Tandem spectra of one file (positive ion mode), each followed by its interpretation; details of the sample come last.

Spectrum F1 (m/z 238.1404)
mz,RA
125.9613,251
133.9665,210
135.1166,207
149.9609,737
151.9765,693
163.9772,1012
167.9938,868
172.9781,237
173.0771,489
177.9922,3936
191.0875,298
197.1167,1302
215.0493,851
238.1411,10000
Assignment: The ion is C11H21NNaO3+. Another ion of the same compound would help confirm this. RT 4.1 min.

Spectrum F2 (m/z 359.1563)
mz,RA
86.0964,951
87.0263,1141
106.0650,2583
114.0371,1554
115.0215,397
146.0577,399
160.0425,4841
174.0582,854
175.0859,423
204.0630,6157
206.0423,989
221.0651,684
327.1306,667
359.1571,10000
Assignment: C17H24N2NaO5+; most likely C17H24N2O5 as [M+Na]+. No structure assigned. A better scan would help confirm this. RT 3.7 min.
Peak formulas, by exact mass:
  359.1571 = C17H24N2NaO5+ precursor
  327.1306 = C16H20N2NaO4+ loss of CH4O
  221.0651 = C9H12NNaO4+•
  206.0423 = C8H9NNaO4+
  204.0630 = C9H11NNaO3+
  175.0859 = C10H11N2O+
  146.0577 = C7H9NNaO+
  106.0650 = C7H8N+
  86.0964 = C5H12N+

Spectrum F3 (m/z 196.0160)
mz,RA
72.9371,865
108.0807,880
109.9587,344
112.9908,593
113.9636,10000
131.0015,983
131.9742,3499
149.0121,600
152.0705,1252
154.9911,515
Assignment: Likely iron adduct ion: FeC6H10N3O+. RT 3.8 min.

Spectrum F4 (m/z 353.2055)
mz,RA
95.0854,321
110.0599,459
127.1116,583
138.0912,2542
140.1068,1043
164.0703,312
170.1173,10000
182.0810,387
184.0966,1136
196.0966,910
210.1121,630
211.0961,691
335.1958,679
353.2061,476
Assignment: Best ion formula, uncertain: C18H29N2O5+. A better scan would help confirm this. RT 3.9 min.
Peak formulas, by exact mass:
  353.2061 = C18H29N2O5+ precursor
  335.1958 = C18H27N2O4+ loss of H2O
  211.0961 = C11H15O4+
  210.1121 = C11H16NO3+
  196.0966 = C10H14NO3+
  184.0966 = C9H14NO3+
  170.1173 = C9H16NO2+
  140.1068 = C8H14NO+
  138.0912 = C8H12NO+
  127.1116 = C8H15O+
  110.0599 = C6H8NO+

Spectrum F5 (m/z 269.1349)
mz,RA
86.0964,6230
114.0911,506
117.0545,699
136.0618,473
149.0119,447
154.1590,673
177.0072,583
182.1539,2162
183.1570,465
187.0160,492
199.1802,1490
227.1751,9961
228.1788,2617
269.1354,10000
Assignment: Low-mass fragments fit 117.0545 C5H9O3+. RT 4.0 min.

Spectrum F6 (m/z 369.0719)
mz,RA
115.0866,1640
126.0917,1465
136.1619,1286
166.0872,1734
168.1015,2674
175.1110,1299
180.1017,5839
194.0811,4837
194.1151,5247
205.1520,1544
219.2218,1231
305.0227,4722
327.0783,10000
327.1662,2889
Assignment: Low-mass fragments fit 126.0917 C7H12NO+, 115.0866 C5H11N2O+. RT 3.9 min.

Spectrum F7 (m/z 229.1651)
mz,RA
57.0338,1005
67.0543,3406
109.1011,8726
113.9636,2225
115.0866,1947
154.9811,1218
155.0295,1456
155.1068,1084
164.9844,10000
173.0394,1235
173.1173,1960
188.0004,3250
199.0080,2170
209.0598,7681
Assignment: The ion is C10H21N4O2+. A better scan would help confirm this. Some main peaks are unassigned, so the spectrum may be mixed. RT 4.0 min.

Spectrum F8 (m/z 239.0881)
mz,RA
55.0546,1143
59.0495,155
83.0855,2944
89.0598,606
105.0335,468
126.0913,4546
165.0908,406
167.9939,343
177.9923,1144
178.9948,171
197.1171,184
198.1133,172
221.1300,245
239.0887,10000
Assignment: Best ion formula, uncertain: C10H16NaO5+. Another ion of the same compound would help confirm this. RT 3.9 min.

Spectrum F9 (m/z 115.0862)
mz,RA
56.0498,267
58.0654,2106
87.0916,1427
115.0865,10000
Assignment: [M+H]+ of C5H10N2O; best candidate, uncertain: 1,3-Dimethyl-2-imidazolidinone, CN1CCN(C)C1=O. RT 3.9 min.
Peak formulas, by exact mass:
  115.0865 = C5H11N2O+ precursor
  87.0916 = C4H11N2+ loss of CO
  58.0654 = C3H8N+ loss of C2H3NO
  56.0498 = C3H6N+ loss of C2H5NO
Chance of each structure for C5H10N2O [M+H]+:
  1,3-Dimethyl-2-imidazolidinone, CN1CCN(C)C1=O (0.68)
  1-methylpiperazin-2-one, CN1CCNCC1=O (0.07)
  other (0.25)

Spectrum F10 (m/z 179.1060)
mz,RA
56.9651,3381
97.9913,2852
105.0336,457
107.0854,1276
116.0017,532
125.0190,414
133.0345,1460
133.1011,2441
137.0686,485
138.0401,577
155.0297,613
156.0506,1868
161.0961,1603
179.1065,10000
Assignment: The ion is C11H15O2+. RT 3.9 min.

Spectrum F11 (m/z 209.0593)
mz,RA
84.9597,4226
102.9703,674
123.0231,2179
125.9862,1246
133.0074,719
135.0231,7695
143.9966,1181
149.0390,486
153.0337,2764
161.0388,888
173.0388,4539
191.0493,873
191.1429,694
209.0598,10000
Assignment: Best ion formula, uncertain: C14H9O2+. May be an in-source fragment. RT 4.0 min.

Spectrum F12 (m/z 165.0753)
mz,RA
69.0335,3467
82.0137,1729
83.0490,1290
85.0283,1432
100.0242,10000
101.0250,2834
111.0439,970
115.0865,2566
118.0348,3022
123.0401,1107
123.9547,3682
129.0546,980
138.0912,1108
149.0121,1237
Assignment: C6H13O5+; most likely C6H12O5 as [M+H]+. No structure assigned. Some main peaks are unassigned, so the spectrum may be mixed. RT 3.8 min.

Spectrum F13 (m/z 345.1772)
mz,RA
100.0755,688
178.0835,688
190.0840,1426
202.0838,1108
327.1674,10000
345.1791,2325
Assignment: Best ion formula, uncertain: C14H25N4O6+. May be an in-source fragment. RT 3.9 min.
Peak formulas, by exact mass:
  345.1791 = C14H25N4O6+ precursor
  327.1674 = C14H23N4O5+ loss of H2O
  100.0755 = C5H10NO+

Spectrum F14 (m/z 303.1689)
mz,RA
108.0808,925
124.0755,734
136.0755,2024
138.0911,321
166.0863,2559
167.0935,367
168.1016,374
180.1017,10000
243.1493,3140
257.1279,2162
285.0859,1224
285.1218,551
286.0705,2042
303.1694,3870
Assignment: C17H23N2O3+; most likely C17H22N2O3 as [M+H]+. No structure assigned. RT 3.8 min.
Peak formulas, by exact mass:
  303.1694 = C17H23N2O3+ precursor
  257.1279 = C15H17N2O2+ loss of C2H6O
  243.1493 = C15H19N2O+ loss of C2H4O2
  180.1017 = C10H14NO2+
  166.0863 = C9H12NO2+
  136.0755 = C8H10NO+
  124.0755 = C7H10NO+
  108.0808 = C7H10N+
Chance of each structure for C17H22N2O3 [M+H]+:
  CCC1=C(C)C(=O)NC1=Cc1[nH]c(C)c(CCC(=O)O)c1C (0.17)
  CCC1=C(C)C(=O)NC1=Cc1[nH]c(C)c(CC(=O)OC)c1C (0.04)
  C=CC1=C(C)C(Cc2[nH]cc(CCC(=O)OC)c2C)NC1=O (0.04)
  other (0.75)

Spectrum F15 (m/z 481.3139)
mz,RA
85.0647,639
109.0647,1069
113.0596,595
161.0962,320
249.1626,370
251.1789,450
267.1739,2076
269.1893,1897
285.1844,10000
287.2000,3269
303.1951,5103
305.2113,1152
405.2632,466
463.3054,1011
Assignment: The ion is C27H45O7+. Some main peaks are unassigned, so the spectrum may be mixed. RT 4.0 min.

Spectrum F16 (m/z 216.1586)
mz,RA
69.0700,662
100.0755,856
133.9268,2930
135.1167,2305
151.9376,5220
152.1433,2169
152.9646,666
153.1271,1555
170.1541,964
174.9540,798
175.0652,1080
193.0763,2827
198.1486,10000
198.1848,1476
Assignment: C11H22NO3+; most likely C11H21NO3 as [M+H]+. No structure assigned. RT 4.1 min.
Peak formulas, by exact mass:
  198.1486 = C11H20NO2+ loss of H2O
  170.1541 = C10H20NO+ loss of CH2O2
  153.1271 = C10H17O+ loss of CH5NO2
  152.1433 = C10H18N+ loss of CH2O2 + H2O
  135.1167 = C10H15+ loss of CH7NO3
  100.0755 = C5H10NO+
  69.0700 = C5H9+
Chance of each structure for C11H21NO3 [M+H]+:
  11-amino-11-oxoundecanoic acid, NC(=O)CCCCCCCCCC(=O)O (in silico) (0.12)
  other (0.88)

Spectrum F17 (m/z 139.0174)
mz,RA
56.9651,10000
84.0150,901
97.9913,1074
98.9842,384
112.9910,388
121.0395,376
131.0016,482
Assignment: Likely calcium adduct ion: CaC4H7N2O+. RT 3.8 min.

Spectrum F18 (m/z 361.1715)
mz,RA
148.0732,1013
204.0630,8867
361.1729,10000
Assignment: Best ion formula, uncertain: C17H26N2NaO5+. Another ion of the same compound would help confirm this. RT 3.9 min.
Peak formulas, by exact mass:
  361.1729 = C17H26N2NaO5+ precursor
  204.0630 = C9H11NNaO3+
  148.0732 = C7H11NNaO+

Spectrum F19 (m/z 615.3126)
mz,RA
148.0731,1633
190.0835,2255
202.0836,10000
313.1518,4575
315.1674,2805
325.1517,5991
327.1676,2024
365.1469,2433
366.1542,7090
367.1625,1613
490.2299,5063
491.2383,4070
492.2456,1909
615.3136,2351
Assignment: [M+Na]+ of C33H44N4O6; best candidate, uncertain: Urobilinogen, CCC1=C(C)C(Cc2[nH]c(Cc3[nH]c(CC4NC(=O)C(C)=C4CC)c(C)c3CCC(=O)O)c(CCC(=O)O)c2C)NC1=O. Likely class: Tetrapyrroles and derivatives. RT 4.1 min.
Peak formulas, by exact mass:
  615.3136 = C33H44N4NaO6+ precursor
  492.2456 = C26H35N3NaO5+
  490.2299 = C26H33N3NaO5+
  327.1676 = C17H24N2NaO3+
  315.1674 = C16H24N2NaO3+
  313.1518 = C16H22N2NaO3+
  202.0836 = C10H13NNaO2+
  190.0835 = C9H13NNaO2+
  148.0731 = C7H11NNaO+
Chance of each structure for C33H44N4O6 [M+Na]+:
  Urobilinogen, CCC1=C(C)C(Cc2[nH]c(Cc3[nH]c(CC4NC(=O)C(C)=C4CC)c(C)c3CCC(=O)O)c(CCC(=O)O)c2C)NC1=O (0.63)
  CCC1=C(C)C(Cc2[nH]c(Cc3[nH]c(CC4NC(=O)C(CC)=C4C)c(C)c3CCC(=O)O)c(CCC(=O)O)c2C)NC1=O (0.04)
  other (0.33)

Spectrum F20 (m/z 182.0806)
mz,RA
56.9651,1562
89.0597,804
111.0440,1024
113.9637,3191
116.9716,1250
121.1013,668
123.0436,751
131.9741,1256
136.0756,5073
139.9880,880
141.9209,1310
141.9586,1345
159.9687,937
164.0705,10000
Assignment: Best ion formula, uncertain: C9H12NO3+. RT 3.8 min.
Peak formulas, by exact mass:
  164.0705 = C9H10NO2+ loss of H2O
  136.0756 = C8H10NO+ loss of CH2O2
  123.0436 = C7H7O2+ loss of C2H5NO
  111.0440 = C6H7O2+ loss of C3H5NO
  89.0597 = C4H9O2+ loss of C5H3NO

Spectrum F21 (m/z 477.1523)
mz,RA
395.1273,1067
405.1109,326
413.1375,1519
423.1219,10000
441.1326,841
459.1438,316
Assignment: C27H25O8+; most likely C27H24O8 as [M+H]+. No structure assigned. RT 3.9 min.
Peak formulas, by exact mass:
  441.1326 = C27H21O6+ loss of 2 H2O
  423.1219 = C27H19O5+ loss of 3 H2O
  413.1375 = C26H21O5+ loss of CH2O2 + H2O
  395.1273 = C26H19O4+ loss of CH6O4

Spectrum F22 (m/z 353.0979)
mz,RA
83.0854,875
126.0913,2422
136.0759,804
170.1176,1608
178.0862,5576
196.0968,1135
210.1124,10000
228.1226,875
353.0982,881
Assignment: Best ion formula, uncertain: C18H18NaO6+. A better scan would help confirm this. Some main peaks are unassigned, so the spectrum may be mixed. RT 3.9 min.

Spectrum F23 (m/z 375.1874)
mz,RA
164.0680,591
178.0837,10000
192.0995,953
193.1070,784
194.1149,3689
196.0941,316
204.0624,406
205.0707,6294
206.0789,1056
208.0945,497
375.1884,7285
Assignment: Best ion formula, uncertain: C18H28N2NaO5+. RT 3.9 min.
Peak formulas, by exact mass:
  375.1884 = C18H28N2NaO5+ precursor
  208.0945 = C9H15NNaO3+
  206.0789 = C9H13NNaO3+
  205.0707 = C9H12NNaO3+•
  204.0624 = C9H11NNaO3+
  194.1149 = C9H17NNaO2+
  193.1070 = C8H17O5+
  192.0995 = C9H15NNaO2+
  178.0837 = C8H13NNaO2+
  164.0680 = C7H11NNaO2+

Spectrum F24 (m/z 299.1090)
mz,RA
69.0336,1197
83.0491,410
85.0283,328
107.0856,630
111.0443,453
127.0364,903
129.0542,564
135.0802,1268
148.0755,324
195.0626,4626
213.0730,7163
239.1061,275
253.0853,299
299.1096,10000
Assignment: [M+Na]+ of C12H20O7, probably 3R-[3R-(3R-Hydroxybutyryloxy)-butyryloxy)buteric acid, CC(O)CC(=O)OC(C)CC(=O)OC(C)CC(=O)O. RT 3.8 min.
Peak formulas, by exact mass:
  299.1096 = C12H20NaO7+ precursor
  213.0730 = C8H14NaO5+ loss of C4H6O2
  195.0626 = C8H12NaO4+
  135.0802 = C9H11O+
  129.0542 = C6H9O3+
  127.0364 = C4H8NaO3+
  111.0443 = C6H7O2+
  107.0856 = C8H11+
  85.0283 = C4H5O2+
  83.0491 = C5H7O+
  69.0336 = C4H5O+
Chance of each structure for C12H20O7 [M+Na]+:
  3R-[3R-(3R-Hydroxybutyryloxy)-butyryloxy)buteric acid, CC(O)CC(=O)OC(C)CC(=O)OC(C)CC(=O)O (0.71)
  other (0.29)

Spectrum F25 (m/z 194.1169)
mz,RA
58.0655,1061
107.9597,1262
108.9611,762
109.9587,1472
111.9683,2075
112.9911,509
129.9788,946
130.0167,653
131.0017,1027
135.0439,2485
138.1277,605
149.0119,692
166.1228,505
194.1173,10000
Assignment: C11H16NO2+; most likely C11H15NO2 as [M+H]+. No structure assigned. RT 3.9 min.

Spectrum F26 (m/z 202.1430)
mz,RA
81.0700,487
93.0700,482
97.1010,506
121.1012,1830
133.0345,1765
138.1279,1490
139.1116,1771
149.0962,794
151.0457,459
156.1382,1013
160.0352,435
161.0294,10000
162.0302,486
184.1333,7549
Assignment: C10H20NO3+; most likely C10H19NO3 as [M+H]+. No structure assigned. RT 3.7 min.
Peak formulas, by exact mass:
  184.1333 = C10H18NO2+ loss of H2O
  156.1382 = C9H18NO+ loss of CH2O2
  149.0962 = C10H13O+ loss of 2 H2O + NH3
  139.1116 = C9H15O+ loss of CH5NO2
  138.1279 = C9H16N+ loss of CH2O2 + H2O
  121.1012 = C9H13+ loss of CH7NO3
  97.1010 = C7H13+
  93.0700 = C7H9+
  81.0700 = C6H9+
Chance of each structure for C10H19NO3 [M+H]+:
  10-amino-10-oxodecanoic acid, NC(=O)CCCCCCCCC(=O)O (0.44)
  other (0.56)

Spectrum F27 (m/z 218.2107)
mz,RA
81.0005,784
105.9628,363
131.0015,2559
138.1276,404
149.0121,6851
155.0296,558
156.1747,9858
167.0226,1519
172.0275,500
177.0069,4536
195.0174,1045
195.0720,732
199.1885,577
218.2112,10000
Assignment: C12H28NO2+; most likely C12H27NO2 as [M+H]+. No structure assigned. RT 4.0 min.

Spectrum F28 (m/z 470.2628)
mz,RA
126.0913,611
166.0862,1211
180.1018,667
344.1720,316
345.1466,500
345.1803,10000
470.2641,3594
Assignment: Best ion formula, uncertain: C26H36N3O5+. May be an in-source fragment. RT 3.9 min.
Peak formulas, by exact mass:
  470.2641 = C26H36N3O5+ precursor
  345.1803 = C19H25N2O4+
  180.1018 = C10H14NO2+
  166.0862 = C9H12NO2+
  126.0913 = C7H12NO+

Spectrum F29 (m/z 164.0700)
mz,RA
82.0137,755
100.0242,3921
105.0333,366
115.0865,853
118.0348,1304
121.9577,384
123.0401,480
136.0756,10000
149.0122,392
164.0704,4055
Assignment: The ion is C9H10NO2+. A better scan would help confirm this. RT 3.9 min.
Peak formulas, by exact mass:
  164.0704 = C9H10NO2+ precursor
  136.0756 = C8H10NO+ loss of CO

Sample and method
Species: Ceratotherium simum
Instrument: Q Exactive
Preparation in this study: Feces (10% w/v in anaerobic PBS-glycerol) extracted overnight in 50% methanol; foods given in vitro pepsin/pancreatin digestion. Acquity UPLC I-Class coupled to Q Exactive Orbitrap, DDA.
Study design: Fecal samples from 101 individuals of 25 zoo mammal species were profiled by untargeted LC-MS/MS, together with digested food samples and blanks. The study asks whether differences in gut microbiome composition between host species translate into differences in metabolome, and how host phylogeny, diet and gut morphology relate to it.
Extract: 50% methanol
Material: feces
Method: LC-MS/MS, Q Exactive, DDA
Title: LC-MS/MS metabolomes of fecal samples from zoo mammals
